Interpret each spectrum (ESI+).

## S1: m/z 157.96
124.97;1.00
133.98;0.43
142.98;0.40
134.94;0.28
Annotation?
Reads as inorganic or metal-containing ion. It comes off at 2.3 min.

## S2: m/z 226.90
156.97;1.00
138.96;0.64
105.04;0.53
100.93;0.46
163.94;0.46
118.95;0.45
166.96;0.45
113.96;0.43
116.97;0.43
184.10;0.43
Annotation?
Reads as inorganic or metal-containing ion. It comes off at 9.8 min.

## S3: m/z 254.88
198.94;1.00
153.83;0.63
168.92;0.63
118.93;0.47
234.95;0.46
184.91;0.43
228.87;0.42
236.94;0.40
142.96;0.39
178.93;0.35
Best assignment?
Reads as inorganic or metal-containing ion. It comes off at 9.9 min.

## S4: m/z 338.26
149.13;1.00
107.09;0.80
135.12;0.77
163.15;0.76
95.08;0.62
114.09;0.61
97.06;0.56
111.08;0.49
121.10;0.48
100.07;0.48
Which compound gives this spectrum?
Best ion formula, uncertain: C16H36NO6+. This spectrum alone may not be enough to confirm it. It comes off at 8.3 min.

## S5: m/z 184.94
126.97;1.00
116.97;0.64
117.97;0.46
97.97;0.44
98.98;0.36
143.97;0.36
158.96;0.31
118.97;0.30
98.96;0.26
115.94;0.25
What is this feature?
Reads as inorganic or metal-containing ion. It comes off at 9.4 min.

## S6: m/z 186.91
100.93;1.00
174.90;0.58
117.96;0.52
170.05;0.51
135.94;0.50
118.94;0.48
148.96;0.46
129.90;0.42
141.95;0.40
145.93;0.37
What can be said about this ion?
Reads as inorganic or metal-containing ion. It comes off at 9.9 min.

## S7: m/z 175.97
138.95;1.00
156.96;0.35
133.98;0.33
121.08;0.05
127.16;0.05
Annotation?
Reads as inorganic or metal-containing ion. It comes off at 2.5 min.

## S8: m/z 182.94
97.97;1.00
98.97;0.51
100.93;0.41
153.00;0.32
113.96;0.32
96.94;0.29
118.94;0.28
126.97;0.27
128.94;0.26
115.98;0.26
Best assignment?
Reads as inorganic or metal-containing ion. It comes off at 9.6 min.

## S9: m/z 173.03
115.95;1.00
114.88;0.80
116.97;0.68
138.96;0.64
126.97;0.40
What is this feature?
Reads as inorganic or metal-containing ion. It comes off at 2.2 min.

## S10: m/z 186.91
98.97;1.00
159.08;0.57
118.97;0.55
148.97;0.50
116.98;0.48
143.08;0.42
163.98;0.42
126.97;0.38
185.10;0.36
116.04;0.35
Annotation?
Reads as inorganic or metal-containing ion. It comes off at 9.5 min.

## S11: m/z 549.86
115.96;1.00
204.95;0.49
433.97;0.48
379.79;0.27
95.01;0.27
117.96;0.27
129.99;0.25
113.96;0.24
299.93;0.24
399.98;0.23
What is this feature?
Reads as inorganic or metal-containing ion. It comes off at 9.9 min.

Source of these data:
Mass spectrometer: maXis
Run type: standard
Material: Cyclo(tryptophyltryptophyl)
Method: Bruker maXis qTOF, C18, positive ESI, data-dependent MS/MS
Extract: methanol
Title: Pretwick Phytochemical Library (NIH)
